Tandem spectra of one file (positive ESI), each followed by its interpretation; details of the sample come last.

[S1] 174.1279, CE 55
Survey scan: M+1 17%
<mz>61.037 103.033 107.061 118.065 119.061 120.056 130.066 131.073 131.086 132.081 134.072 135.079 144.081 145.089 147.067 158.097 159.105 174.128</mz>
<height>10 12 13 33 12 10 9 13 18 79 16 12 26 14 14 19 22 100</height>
<ion>"" "" "" "C8H8N+ (C4H8 lost)" "" "" "C9H8N+ (C3H8 lost)" "C9H9N+•" "C10H11+ (C2H5N lost)" "C9H10N+ (C3H6 lost)" "" "" "C10H10N+ (C2H6 lost)" "C10H11N+•" "" "C11H12N+ (CH4 lost)" "C11H13N+•" "C12H16N+ precursor"</ion>
Assignment: Likely formula C12H15N ([M+H]+, ion C12H16N+). Retention 795 s.
Chance of each structure for C12H15N [M+H]+: 2,2,4-Trimethyl-1,2-dihydroquinoline, CC1=CC(C)(C)Nc2ccccc21 0.39; something else 0.61

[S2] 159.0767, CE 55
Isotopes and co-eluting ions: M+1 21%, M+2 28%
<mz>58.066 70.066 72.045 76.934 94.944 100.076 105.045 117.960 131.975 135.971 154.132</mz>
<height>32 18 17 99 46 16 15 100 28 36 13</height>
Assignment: Mass differences fit 3 H2O to 105.045. By mass alone: 100.076 C5H10NO+, 72.045 C3H6NO+. No confident formula. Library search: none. Retention 781 s.

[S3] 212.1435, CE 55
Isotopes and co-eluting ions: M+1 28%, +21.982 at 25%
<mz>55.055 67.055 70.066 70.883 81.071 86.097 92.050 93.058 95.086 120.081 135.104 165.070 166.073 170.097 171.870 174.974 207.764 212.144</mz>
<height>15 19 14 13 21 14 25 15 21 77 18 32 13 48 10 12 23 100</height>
<ion>"C4H7+ (C11H11N lost)" "C5H7+ (C10H11N lost)" "C4H8N+ (C11H10 lost)" "" "C6H9+ (C9H9N lost)" "C5H12N+ (C10H6 lost)" "C6H6N+ (C9H12 lost)" "C6H7N+•" "C7H11+ (C8H7N lost)" "C8H10N+ (C7H8 lost)" "C9H13N+•" "" "" "C12H12N+ (C3H6 lost)" "" "" "" "C15H18N+ precursor"</ion>
Assignment: Tentative composition C15H18N+. Retention 781 s.

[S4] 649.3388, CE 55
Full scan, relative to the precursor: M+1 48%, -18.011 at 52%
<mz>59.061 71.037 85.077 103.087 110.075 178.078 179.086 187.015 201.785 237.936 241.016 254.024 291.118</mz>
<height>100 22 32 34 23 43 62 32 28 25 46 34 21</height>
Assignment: By mass alone: 103.087 C4H11N2O+, 85.077 C4H9N2+. No confident formula. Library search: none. Retention 796 s.

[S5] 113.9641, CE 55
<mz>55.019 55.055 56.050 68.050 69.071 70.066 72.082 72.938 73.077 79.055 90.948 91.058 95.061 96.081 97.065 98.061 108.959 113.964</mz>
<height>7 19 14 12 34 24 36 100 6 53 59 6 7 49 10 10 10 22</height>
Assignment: No confident formula. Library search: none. The spectrum may be mixed. Retention 780 s.

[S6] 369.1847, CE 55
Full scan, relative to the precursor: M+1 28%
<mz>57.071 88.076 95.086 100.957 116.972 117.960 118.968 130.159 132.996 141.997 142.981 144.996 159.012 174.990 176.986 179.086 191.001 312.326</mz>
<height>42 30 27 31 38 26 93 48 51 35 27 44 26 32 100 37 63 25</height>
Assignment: By mass alone: 130.159 C8H20N+, 95.086 C7H11+, 88.076 C4H10NO+. No confident formula. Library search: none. Retention 777 s.

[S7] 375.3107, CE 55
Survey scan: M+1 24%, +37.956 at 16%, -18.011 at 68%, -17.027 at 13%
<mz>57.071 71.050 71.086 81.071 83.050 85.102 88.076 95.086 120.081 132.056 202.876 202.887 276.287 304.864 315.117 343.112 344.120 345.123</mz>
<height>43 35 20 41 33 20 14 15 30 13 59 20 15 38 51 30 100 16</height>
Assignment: By mass alone: 132.056 C7H6N3+, 120.081 C8H10N+, 95.086 C7H11+, 88.076 C4H10NO+, 85.102 C6H13+, 83.050 C5H7O+, 81.071 C6H9+. Possible markers: 120.081 (phenylalanine immonium). No confident formula. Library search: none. Retention 785 s.

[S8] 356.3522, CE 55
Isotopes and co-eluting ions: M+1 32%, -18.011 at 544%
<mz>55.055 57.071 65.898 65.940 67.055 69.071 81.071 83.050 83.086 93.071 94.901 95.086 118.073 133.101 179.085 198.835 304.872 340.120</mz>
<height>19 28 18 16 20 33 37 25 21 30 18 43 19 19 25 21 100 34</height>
<ion>"C4H7+" "C4H9+" "" "" "C5H7+" "C5H9+" "C6H9+" "C5H7O+" "C6H11+" "C7H9+" "" "C7H11+" "" "C10H13+" "" "" "" ""</ion>
Assignment: Tentative composition C22H46NO2+. Another ion of the same compound would help confirm this. Retention 794 s.

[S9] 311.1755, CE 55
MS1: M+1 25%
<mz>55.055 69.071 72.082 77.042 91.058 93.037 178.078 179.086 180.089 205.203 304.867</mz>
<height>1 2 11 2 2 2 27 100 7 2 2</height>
<ion>"" "" "C4H10N+" "" "" "" "C14H10+•" "C14H11+ (C5H12N2O2 lost)" "" "" ""</ion>
Assignment: [M+H]+ of C19H22N2O2; a weak lead is NCCCCNC(=O)OCC1c2ccccc2-c2ccccc21 or something close to it. Retention 773 s.
Chance of each structure for C19H22N2O2 [M+H]+: NCCCCNC(=O)OCC1c2ccccc2-c2ccccc21 0.46; something else 0.54

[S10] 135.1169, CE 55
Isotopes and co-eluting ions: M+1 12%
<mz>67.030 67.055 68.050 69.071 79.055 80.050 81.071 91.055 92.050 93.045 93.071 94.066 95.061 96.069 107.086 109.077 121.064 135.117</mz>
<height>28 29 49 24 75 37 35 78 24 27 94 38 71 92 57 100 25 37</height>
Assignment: Tentative composition C10H15+. Retention 790 s.

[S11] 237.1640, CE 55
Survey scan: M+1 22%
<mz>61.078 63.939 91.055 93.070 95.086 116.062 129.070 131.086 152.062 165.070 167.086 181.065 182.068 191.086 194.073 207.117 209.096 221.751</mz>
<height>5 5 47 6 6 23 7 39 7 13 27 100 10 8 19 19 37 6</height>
<ion>"" "" "C7H7+ (C11H14 lost)" "C7H9+ (C11H12 lost)" "C7H11+ (C11H10 lost)" "C9H8+•" "C10H9+ (C8H12 lost)" "C10H11+ (C8H10 lost)" "" "C13H9+ (C5H12 lost)" "C13H11+ (C5H10 lost)" "" "" "" "" "C16H15+ (C2H6 lost)" "" ""</ion>
Assignment: Tentative composition C18H21+. Another ion of the same compound would help confirm this. Retention 777 s.

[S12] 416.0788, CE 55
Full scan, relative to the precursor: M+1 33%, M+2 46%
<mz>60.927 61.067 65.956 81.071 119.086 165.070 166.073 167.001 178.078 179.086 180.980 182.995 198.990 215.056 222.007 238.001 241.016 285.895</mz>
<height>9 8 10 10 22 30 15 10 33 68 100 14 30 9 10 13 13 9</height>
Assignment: By mass alone: 166.073 C6H8N5O+, 119.086 C9H11+, 81.071 C6H9+. Tentative formulas, best first: C14H19N5O6PS+ (85% of fragment height). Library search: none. Retention 774 s.

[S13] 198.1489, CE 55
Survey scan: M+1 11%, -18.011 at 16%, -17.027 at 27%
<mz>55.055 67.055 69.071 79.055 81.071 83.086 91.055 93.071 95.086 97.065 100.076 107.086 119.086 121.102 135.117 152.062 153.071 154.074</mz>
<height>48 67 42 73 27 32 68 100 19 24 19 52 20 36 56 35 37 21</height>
<ion>"C4H7+ (C7H13NO2 lost)" "C5H7+ (C6H13NO2 lost)" "C5H9+ (C6H11NO2 lost)" "C6H7+ (C5H13NO2 lost)" "C6H9+ (C5H11NO2 lost)" "C6H11+ (C5H9NO2 lost)" "C7H7+ (C4H13NO2 lost)" "C7H9+ (C4H11NO2 lost)" "C7H11+ (C4H9NO2 lost)" "C6H9O+ (C5H11NO lost)" "C5H10NO+ (C6H10O lost)" "C8H11+ (C3H9NO2 lost)" "C9H11+ (C2H9NO2 lost)" "C9H13+ (C2H7NO2 lost)" "C10H15+ (CH5NO2 lost)" "" "" ""</ion>
Assignment: Likely formula C11H19NO2 ([M+H]+, ion C11H20NO2+). Retention 772 s.

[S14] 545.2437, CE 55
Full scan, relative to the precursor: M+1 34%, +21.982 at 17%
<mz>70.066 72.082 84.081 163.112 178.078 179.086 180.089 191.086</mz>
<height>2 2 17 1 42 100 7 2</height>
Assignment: Tentative formulas, best first: C35H33N2O4+ (86% of fragment height). The first would be C35H32N2O4 as [M+H]+. If C35H33N2O4+: main product ions: 179.086 C14H11+, 84.081 C5H10N+. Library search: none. Retention 792 s.

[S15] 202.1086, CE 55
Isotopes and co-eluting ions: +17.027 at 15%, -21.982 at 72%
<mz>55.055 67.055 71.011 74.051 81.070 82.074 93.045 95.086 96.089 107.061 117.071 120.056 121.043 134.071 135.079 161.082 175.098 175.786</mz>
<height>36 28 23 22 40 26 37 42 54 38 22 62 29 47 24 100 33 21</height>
<ion>"C4H7+ (C6H5N5 lost)" "C5H7+ (C5H5N5 lost)" "" "" "C6H9+ (C4H3N5 lost)" "" "C5H5N2+ (C5H7N3 lost)" "" "" "C6H7N2+ (C4H5N3 lost)" "" "C6H6N3+ (C4H6N2 lost)" "" "C7H8N3+ (C3H4N2 lost)" "C7H9N3+•" "C8H9N4+ (C2H3N lost)" "C9H11N4+ (HCN lost)" ""</ion>
Assignment: Composition C10H12N5+; not identified further. This scan alone may not settle the call. Retention 789 s.

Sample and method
Organism: Bacteroides thetaiotaomicron
Acquired on: Thermo Q-Exactive HF
Material: microbial cells
Time: 24 h
Method: Fmoc-derivatization-LC-HRMS
Strain: ATCC 29148
Treatment: 13C-labelled inulin tracer
Data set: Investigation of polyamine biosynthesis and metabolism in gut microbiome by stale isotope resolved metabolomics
